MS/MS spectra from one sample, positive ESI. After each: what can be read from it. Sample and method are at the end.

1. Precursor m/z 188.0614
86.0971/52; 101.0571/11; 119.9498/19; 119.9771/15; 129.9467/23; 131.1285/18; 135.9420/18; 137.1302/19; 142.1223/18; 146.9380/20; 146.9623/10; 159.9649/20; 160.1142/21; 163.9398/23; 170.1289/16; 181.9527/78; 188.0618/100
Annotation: No confident match or formula. Eluted at 0.7 min.

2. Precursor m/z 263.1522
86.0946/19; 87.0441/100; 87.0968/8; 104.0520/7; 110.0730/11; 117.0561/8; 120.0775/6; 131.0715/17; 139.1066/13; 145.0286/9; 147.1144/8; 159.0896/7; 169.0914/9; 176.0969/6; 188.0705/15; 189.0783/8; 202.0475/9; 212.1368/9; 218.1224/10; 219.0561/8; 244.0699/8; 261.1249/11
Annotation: By mass alone: 87.0441 C4H7O2+. Eluted at 2.2 min.

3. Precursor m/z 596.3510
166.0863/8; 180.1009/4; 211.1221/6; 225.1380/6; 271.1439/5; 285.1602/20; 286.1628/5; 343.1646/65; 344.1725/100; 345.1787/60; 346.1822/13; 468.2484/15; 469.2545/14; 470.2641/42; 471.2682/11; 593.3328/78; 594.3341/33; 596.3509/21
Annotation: Ion formula probably C33H47N4O6+. The selected precursor is its M+1 isotope peak. Estimated probability 0.62. Eluted at 3.9 min.

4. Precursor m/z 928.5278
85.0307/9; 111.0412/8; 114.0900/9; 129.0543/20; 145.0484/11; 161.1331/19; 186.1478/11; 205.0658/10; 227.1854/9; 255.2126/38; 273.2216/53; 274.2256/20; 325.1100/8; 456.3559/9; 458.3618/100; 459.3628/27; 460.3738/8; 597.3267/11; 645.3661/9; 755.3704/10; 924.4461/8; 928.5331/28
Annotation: Ion formula probably C47H78NO17+. Estimated probability 0.81. Eluted at 4.0 min.
Assigned peaks: m/z 928.5331 precursor | m/z 597.3267 C31H49O11+ | m/z 458.3618 C29H48NO3+ | m/z 273.2216 C19H29O+ | m/z 186.1478 C10H20NO2+ | m/z 161.1331 C12H17+ | m/z 145.0484 C6H9O4+ | m/z 129.0543 C6H9O3+

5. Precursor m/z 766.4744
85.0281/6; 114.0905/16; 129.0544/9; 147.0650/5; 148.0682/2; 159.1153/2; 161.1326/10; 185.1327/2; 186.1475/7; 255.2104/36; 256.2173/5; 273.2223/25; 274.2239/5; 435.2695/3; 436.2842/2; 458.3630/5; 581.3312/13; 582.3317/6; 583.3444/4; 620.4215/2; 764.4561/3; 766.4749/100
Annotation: Ion formula probably C41H68NO12+. Estimated probability 0.51. Eluted at 4.1 min.
Assigned peaks: m/z 766.4749 precursor | m/z 583.3444 C31H51O10+ | m/z 581.3312 C31H49O10+ | m/z 458.3630 C29H48NO3+ | m/z 273.2223 C19H29O+ | m/z 256.2173 C19H28+• | m/z 255.2104 C19H27+ | m/z 186.1475 C10H20NO2+ | m/z 185.1327 C14H17+ | m/z 161.1326 C12H17+ | m/z 147.0650 C6H11O4+ | m/z 129.0544 C6H9O3+ | m/z 114.0905 C6H12NO+ | m/z 85.0281 C4H5O2+

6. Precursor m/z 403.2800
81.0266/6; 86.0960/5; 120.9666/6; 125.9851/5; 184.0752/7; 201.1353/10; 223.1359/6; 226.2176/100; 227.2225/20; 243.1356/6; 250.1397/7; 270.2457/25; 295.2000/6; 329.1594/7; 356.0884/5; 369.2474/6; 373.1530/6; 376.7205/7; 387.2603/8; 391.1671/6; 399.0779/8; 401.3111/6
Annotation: Ion formula probably C20H39N2O6+. Eluted at 4.5 min.

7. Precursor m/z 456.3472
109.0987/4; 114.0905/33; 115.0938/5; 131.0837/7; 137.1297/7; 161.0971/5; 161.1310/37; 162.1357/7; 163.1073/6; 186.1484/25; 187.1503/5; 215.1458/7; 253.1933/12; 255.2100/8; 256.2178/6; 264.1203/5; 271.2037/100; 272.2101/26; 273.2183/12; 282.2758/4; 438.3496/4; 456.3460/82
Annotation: [M+H]+ of C29H45NO3; a weak lead is N-Acetylsolasodine, CC(=O)N1CC(C)CCC12OC1CC3C4CC=C5CC(O)CCC5(C)C4CCC3(C)C1C2C or something close to it. Likely class: Steroids and steroid derivatives. A better scan would help confirm this. Estimated probability 0.69. Eluted at 5.3 min.
Assigned peaks: m/z 456.3460 precursor | m/z 271.2037 C19H27O+ | m/z 255.2100 C19H27+ | m/z 253.1933 C19H25+ | m/z 186.1484 C10H20NO2+ | m/z 114.0905 C6H12NO+
Ranked candidates for C29H45NO3 [M+H]+: N-Acetylsolasodine, CC(=O)N1CC(C)CCC12OC1CC3C4CC=C5CC(O)CCC5(C)C4CCC3(C)C1C2C (0.46) | CC(=O)NCC(C)CCC1=C(C)C2C(CC3C4CC=C5CC(O)CCC5(C)C4CCC32C)O1 (0.03) | none of these (0.51)

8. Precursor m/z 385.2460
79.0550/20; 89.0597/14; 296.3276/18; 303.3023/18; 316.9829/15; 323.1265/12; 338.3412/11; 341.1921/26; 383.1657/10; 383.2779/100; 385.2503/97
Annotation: By mass alone: 89.0597 C4H9O2+, 79.0550 C6H7+. Eluted at 10.4 min.

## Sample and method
Organism or sample type: Homo sapiens
Mass spectrometer: maXis
Study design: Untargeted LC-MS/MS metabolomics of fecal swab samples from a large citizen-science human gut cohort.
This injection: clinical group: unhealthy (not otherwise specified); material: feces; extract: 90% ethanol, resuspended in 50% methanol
Dataset: AmericanGut3K dataset
Tags: Fecal
